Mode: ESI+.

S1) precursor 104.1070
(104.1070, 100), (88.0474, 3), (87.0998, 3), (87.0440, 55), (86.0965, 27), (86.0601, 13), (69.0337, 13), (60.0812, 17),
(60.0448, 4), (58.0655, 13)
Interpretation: The ion is C5H14NO+. Retention 0.3 min.

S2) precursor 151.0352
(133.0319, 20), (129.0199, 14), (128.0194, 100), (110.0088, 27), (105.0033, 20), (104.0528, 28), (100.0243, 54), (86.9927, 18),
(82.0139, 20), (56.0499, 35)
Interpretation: Reads as magnesium adduct ion (MgC5H7N2O2+). A better scan would help confirm this. Estimated probability 0.77. Retention 0.3 min.

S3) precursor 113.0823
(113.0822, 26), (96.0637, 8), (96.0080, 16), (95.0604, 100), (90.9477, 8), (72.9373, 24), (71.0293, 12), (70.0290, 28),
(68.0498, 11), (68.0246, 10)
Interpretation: Likely formula C4H8N4 ([M+H]+, ion C4H9N4+). Retention 0.3 min.

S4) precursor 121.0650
(121.0649, 100) C8H9O+ (precursor), (105.0369, 7), (103.0543, 28) C8H7+ loss of H2O, (102.0550, 6), (95.0491, 14) C6H7O+ loss of C2H2, (93.0699, 41) C7H9+ loss of CO, (91.0542, 23) C7H7+ loss of CH2O, (74.0603, 21),
(72.0811, 22), (56.0500, 11)
Interpretation: The ion is C8H9O+. A better scan would help confirm this. Estimated probability 0.98. Retention 0.3 min.

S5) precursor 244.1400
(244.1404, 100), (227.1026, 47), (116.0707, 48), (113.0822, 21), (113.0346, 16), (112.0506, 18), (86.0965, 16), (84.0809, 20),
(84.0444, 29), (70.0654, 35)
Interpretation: Ion formula probably C8H22NO7+. Another ion of the same compound would help confirm this. Retention 0.3 min.

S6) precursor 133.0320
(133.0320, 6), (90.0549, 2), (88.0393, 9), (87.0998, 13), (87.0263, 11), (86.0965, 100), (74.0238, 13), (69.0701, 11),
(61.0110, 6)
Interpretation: Losses from the precursor: CH2O2 to 87.0263. Fragments with one fitting formula: 69.0701 C5H9+. Formula: undetermined. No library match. Retention 0.3 min.

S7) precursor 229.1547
(229.1546, 100) C11H21N2O3+ (precursor), (196.0608, 9), (184.1083, 10), (171.0764, 5) C7H11N2O3+ loss of C4H10, (142.0864, 15) C7H12NO2+ loss of C4H9NO, (116.0707, 16) C5H10NO2+, (100.0757, 37) C5H10NO+, (88.0393, 4) C3H6NO2+,
(70.0654, 14) C4H8N+, (60.0812, 4) C3H10N+
Interpretation: Likely formula C11H20N2O3 ([M+H]+, ion C11H21N2O3+). Estimated probability 0.71. Retention 0.3 min.

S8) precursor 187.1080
(142.0500, 15) C6H8NO3+ loss of C2H7N, (130.0865, 37) C6H12NO2+ loss of C2H3NO, (128.0707, 19) C6H10NO2+ loss of C2H5NO, (118.0863, 20) C5H12NO2+ loss of C3H3NO, (116.0707, 100) C5H10NO2+ loss of C3H5NO, (102.0914, 12) C5H12NO+ loss of C3H3NO2, (84.0808, 19) C5H10N+, (84.0445, 13) C4H6NO+,
(72.0810, 27) C4H10N+, (70.0654, 20) C4H8N+
Interpretation: Likely formula C8H14N2O3 ([M+H]+, ion C8H15N2O3+). Estimated probability 0.81. Retention 0.3 min.
Possible structures for C8H14N2O3 [M+H]+ (probability): 0.30 Alanyl-proline, CC(N)C(=O)N1CCCC1C(=O)O; 0.03 1-[2-(methylamino)acetyl]pyrrolidine-2-carboxylic acid, CNCC(=O)N1CCCC1C(=O)O; 0.67 none of these

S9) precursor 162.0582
(162.0584, 63) C6H12NO2S+ (precursor), (125.0599, 14), (120.0657, 20), (120.0115, 46) C3H6NO2S+ loss of C3H6, (116.0530, 100) C5H10NS+ loss of CH2O2, (106.0499, 24), (79.0544, 11) C6H7+ loss of H5NO2S, (74.0603, 14) C3H8NO+ loss of C3H4OS,
(74.0061, 12) C2H4NS+ loss of C4H8O2, (60.0448, 12) C2H6NO+
Interpretation: Likely formula C6H11NO2S ([M+H]+, ion C6H12NO2S+). A better scan would help confirm this. Estimated probability 0.78. Retention 0.3 min.
Possible structures for C6H11NO2S [M+H]+ (probability): 0.29 S-allyl-L-cysteine, C=CCSCC(N)C(=O)O; 0.03 6-methylthiomorpholine-3-carboxylic acid, CC1CNC(C(=O)O)CS1; 0.68 none of these

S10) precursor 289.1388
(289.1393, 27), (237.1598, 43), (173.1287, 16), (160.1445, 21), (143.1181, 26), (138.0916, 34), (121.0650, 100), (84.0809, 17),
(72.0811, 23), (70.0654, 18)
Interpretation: Fragments with one fitting formula: 173.1287 C8H17N2O2+, 143.1181 C7H15N2O+, 138.0916 C8H12NO+, 121.0650 C8H9O+, 84.0809 C5H10N+, 72.0811 C4H10N+, 70.0654 C4H8N+. Possible markers: 84.0809 (lysine or pipecolate immonium), 70.0654 (proline immonium). Formula: undetermined. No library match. Retention 0.3 min.

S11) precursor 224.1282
(224.1281, 76) C12H18NO3+ (precursor), (166.0580, 10), (165.1022, 4), (165.0547, 89) C9H9O3+ (piece *C(Cc1ccc(O)cc1)C(=O)O), (162.0549, 5) C9H8NO2+ loss of C3H10O, (147.0442, 30) C9H7O2+ loss of C3H11NO, (124.0476, 4), (123.0442, 48) C7H7O2+,
(119.0493, 20) C8H7O+, (60.0812, 100) C3H10N+ protonated trimethylamine
Interpretation: Likely tyrosine betaine, C[N+](C)(C)C(Cc1ccc(O)cc1)C(=O)O (C12H18NO3, [M]+). Likely class: Carboxylic acids and derivatives. Estimated probability 0.74. Retention 0.4 min.
Possible structures for C12H18NO3 [M]+ (probability): 0.74 tyrosine betaine, C[N+](C)(C)C(Cc1ccc(O)cc1)C(=O)O; 0.26 none of these

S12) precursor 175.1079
(159.0764, 27) C6H11N2O3+ loss of CH4, (134.0450, 27), (130.0865, 22) C6H12NO2+ loss of CH3NO, (129.1024, 77) C6H13N2O+ loss of CH2O2, (128.0708, 20) C6H10NO2+ loss of CH5NO, (118.0864, 68) C5H12NO2+ loss of C2H3NO, (88.0393, 27) C3H6NO2+ loss of C4H9NO, (86.0601, 22) C4H8NO+ loss of C3H7NO2,
(72.0810, 100) C4H10N+, (70.0654, 26) C4H8N+
Interpretation: [M+H]+ of C7H14N2O3; probably Gly-Val, CC(C)C(NC(=O)CN)C(=O)O or a near isomer. Estimated probability 0.83. Retention 0.4 min.
Possible structures for C7H14N2O3 [M+H]+ (probability): 0.83 Gly-Val, CC(C)C(NC(=O)CN)C(=O)O; 0.17 none of these

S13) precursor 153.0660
(153.0659, 100) C7H9N2O2+ (precursor), (137.0713, 3), (136.0872, 7), (130.9821, 3), (126.0552, 3) C6H8NO2+ loss of HCN, (113.9638, 4), (112.0870, 9), (110.0601, 3) C6H8NO+ loss of HNCO,
(95.0604, 30) C5H7N2+ loss of C2H2O2, (69.0338, 2) C4H5O+ loss of C3H4N2O
Interpretation: Likely formula C7H8N2O2 ([M+H]+, ion C7H9N2O2+). Estimated probability 0.74. Retention 0.4 min.
Possible structures for C7H8N2O2 [M+H]+ (probability): 0.27 N1-Methyl-2-pyridone-5-carboxamide, Cn1cc(C(N)=O)ccc1=O; 0.73 none of these

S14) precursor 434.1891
(434.1890, 100) C17H32N5O4S2+ (precursor), (416.1784, 7) C17H30N5O3S2+ loss of H2O, (323.1571, 12) C12H27N4O2S2+, (201.0696, 26), (169.0972, 45) C8H13N2O2+, (127.0868, 18) C6H11N2O+, (112.1122, 6) C7H14N+, (112.0394, 5) C5H6NO2+,
(72.0810, 21) C4H10N+, (70.0654, 9) C4H8N+
Interpretation: Likely formula C17H31N5O4S2 ([M+H]+, ion C17H32N5O4S2+). Estimated probability 0.87. Retention 0.4 min.

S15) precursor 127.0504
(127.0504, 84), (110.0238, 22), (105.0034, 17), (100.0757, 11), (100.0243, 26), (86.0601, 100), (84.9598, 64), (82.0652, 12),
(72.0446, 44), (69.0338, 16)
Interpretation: The ion is C5H7N2O2+. Some main peaks are unassigned, so the spectrum may be mixed. Retention 0.4 min.

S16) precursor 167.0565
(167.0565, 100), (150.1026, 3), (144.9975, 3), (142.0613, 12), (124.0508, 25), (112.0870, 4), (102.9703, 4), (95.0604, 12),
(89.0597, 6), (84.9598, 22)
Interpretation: Likely formula C6H6N4O2 ([M+H]+, ion C6H7N4O2+). Retention 0.4 min.

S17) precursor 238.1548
(238.1548, 77) C12H20N3O2+ (precursor), (220.0968, 14), (193.0976, 38) C10H13N2O2+ loss of C2H7N, (182.1291, 15) C9H16N3O+ loss of C3H4O, (182.0815, 67), (165.1024, 62) C9H13N2O+ loss of C3H7NO, (165.0548, 50), (140.0346, 15),
(136.0760, 100) C8H10NO+, (95.0604, 9) C5H7N2+
Interpretation: Ion formula probably C12H20N3O2+. Another ion of the same compound would help confirm this. Estimated probability 0.55. Retention 0.4 min.

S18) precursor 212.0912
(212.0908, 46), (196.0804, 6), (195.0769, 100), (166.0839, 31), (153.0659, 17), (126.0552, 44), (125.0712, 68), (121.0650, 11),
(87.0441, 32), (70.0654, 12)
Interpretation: The ion is C10H14NO4+. A better scan would help confirm this. Some main peaks are unassigned, so the spectrum may be mixed. Retention 0.5 min.

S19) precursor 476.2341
(203.0918, 13) C9H15O5+, (185.0811, 38) C9H13O4+, (161.0808, 7) C7H13O4+, (155.0703, 18) C8H11O3+, (143.0705, 100) C7H11O3+, (113.0598, 55) C6H9O2+, (101.0598, 17) C5H9O2+, (97.0285, 45) C5H5O2+,
(87.0441, 15) C4H7O2+, (85.0285, 35) C4H5O2+
Interpretation: Likely formula C18H34O13 ([M+NH4]+, ion C18H38NO13+). Estimated probability 0.88. Retention 0.5 min.

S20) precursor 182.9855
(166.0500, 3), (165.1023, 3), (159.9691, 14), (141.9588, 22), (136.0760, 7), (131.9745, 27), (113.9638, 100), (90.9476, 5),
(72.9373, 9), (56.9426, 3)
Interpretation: Reads as inorganic or metal-containing ion. Estimated probability 0.80. Retention 0.5 min.

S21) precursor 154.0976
(154.0976, 40) C7H12N3O+ (precursor), (136.0872, 23) C7H10N3+ loss of H2O, (131.9745, 10), (130.9821, 15), (126.0915, 8), (113.9639, 45), (112.0870, 32) C5H10N3+ loss of C2H2O, (110.0714, 11) C5H8N3+ loss of C2H4O,
(95.0604, 100) C5H7N2+ loss of C2H5NO, (72.9373, 15)
Interpretation: Tentatively N-Acetylhistamine, CC(=O)NCCc1c[nH]cn1 or a related isomer (C7H11N3O, [M+H]+). Estimated probability 0.68. Retention 0.5 min.
Possible structures for C7H11N3O [M+H]+ (probability): 0.47 N-Acetylhistamine, CC(=O)NCCc1c[nH]cn1; 0.53 none of these

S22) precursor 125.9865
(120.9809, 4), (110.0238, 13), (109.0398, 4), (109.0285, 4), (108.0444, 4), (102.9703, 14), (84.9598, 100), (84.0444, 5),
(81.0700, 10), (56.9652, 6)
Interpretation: Reads as calcium adduct ion (CaC3H4NO2+). Estimated probability 0.65. Retention 0.5 min.

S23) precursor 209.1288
(209.1286, 88) C11H17N2O2+ (precursor), (164.0705, 23) C9H10NO2+ loss of C2H7N, (150.0914, 13) C9H12NO+ loss of C2H5NO, (146.0602, 9) C9H8NO+ loss of C2H9NO, (122.0682, 8), (121.0649, 100) C8H9O+ loss of C3H8N2O, (121.0285, 24) C7H5O2+ loss of C4H12N2, (93.0336, 10) C6H5O+,
(70.0654, 11) C4H8N+, (65.0389, 16) C5H5+
Interpretation: Ion formula probably C11H17N2O2+. Estimated probability 0.80. Retention 0.5 min.

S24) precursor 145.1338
(128.1072, 34) C7H14NO+ loss of NH3, (100.1120, 19) C6H14N+ loss of CH3NO, (100.0757, 100) C5H10NO+ loss of C2H7N, (90.0913, 24) C4H12NO+ loss of C3H5N, (90.0549, 52), (87.0441, 13), (86.0965, 22) C5H12N+ loss of C2H5NO, (84.0808, 21) C5H10N+ loss of C2H7NO,
(72.0810, 17) C4H10N+ loss of C3H7NO, (57.0339, 16) C3H5O+ loss of C4H12N2
Interpretation: Likely formula C7H16N2O ([M+H]+, ion C7H17N2O+). Estimated probability 0.79. Retention 0.5 min.

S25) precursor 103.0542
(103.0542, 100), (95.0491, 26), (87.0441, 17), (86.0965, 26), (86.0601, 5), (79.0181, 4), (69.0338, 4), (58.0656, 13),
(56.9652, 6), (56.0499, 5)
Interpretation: Formula: undetermined. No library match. Retention 0.5 min.

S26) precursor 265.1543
(265.1542, 6) C14H21N2O3+ (precursor), (238.0160, 15), (176.0159, 32), (167.0895, 6), (166.0863, 53) C9H12NO2+ loss of C5H9NO, (149.0049, 4), (121.0842, 9), (121.0650, 10) C8H9O+,
(120.0809, 100) C8H10N+, (100.0757, 17) C5H10NO+
Interpretation: Tentatively 2-(5-aminopentanoylamino)-3-phenylpropanoic acid, NCCCCC(=O)NC(Cc1ccccc1)C(=O)O or a related isomer (C14H20N2O3, [M+H]+). Estimated probability 0.51. Retention 0.5 min.
Possible structures for C14H20N2O3 [M+H]+ (probability): 0.24 2-(5-aminopentanoylamino)-3-phenylpropanoic acid, NCCCCC(=O)NC(Cc1ccccc1)C(=O)O; 0.11 2-(4-aminopentanoylamino)-3-phenylpropanoic acid, CC(N)CCC(=O)NC(Cc1ccccc1)C(=O)O; 0.04 2-[(4-amino-2-methylbutanoyl)amino]-3-phenylpropanoic acid, CC(CCN)C(=O)NC(Cc1ccccc1)C(=O)O; 0.61 none of these

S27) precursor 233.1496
(233.1495, 16) C10H21N2O4+ (precursor), (215.1390, 6) C10H19N2O3+ loss of H2O, (187.1444, 28) C9H19N2O2+ loss of CH2O2, (132.1021, 32) C6H14NO2+, (101.0710, 6) C4H9N2O+, (86.0965, 24) C5H12N+, (75.0636, 4), (74.0603, 100) C3H8NO+,
(58.0656, 4), (56.0499, 8) C3H6N+
Interpretation: Likely formula C10H20N2O4 ([M+H]+, ion C10H21N2O4+). Estimated probability 0.99. Retention 0.6 min.
Possible structures for C10H20N2O4 [M+H]+ (probability): 0.30 Threonylleucine, CC(C)CC(NC(=O)C(N)C(C)O)C(=O)O; 0.10 Thr-Ile, CCC(C)C(NC(=O)C(N)C(C)O)C(=O)O; 0.60 none of these

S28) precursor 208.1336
(163.0966, 16), (150.0915, 94) C9H12NO+ loss of C3H6O, (137.0461, 15), (121.0650, 100) C8H9O+ loss of C4H9NO, (120.0810, 21) C8H10N+ loss of C4H8O2, (103.0391, 48), (89.0598, 15), (87.0441, 41) C4H7O2+,
(70.0654, 26) C4H8N+, (59.0496, 16) C3H7O+
Interpretation: Ion formula probably C12H18NO2+. Estimated probability 0.53. Retention 0.6 min.

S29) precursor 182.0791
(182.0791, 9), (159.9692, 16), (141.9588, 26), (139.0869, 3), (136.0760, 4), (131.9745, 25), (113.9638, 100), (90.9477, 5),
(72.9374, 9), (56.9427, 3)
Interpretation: The ion is C7H13NNaO3+. Another ion of the same compound would help confirm this. Some main peaks are unassigned, so the spectrum may be mixed. Retention 0.6 min.

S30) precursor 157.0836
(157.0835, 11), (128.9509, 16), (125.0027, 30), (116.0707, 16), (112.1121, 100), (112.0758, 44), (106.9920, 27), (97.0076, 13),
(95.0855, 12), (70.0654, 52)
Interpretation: Fragments with one fitting formula: 116.0707 C5H10NO2+, 112.0758 C6H10NO+. Formula: undetermined. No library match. Retention 0.6 min.

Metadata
Sample origin: Homo sapiens
MS platform: Q Exactive
Sample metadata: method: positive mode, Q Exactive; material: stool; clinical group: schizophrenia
Project: Schizophrenia and aging study
Keywords: Metabolomics, Stool, LC/MS
Accession: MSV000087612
